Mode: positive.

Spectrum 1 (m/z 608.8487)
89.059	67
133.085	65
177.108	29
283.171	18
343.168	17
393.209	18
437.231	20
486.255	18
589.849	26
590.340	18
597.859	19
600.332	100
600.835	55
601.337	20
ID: Small ions: 133.085 C6H13O3+, 89.059 C4H9O2+. Possible markers: 133.085 (polyethylene glycol unit), 89.059 (polyethylene glycol unit). Formula: undetermined. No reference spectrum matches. RT 3.2 min.

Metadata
Organism or sample type: Homo sapiens
Mass spectrometer: maXis
Study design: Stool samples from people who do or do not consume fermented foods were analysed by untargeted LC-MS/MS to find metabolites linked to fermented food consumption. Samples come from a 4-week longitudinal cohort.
This injection: material: feces
Dataset: Danone fermentation study
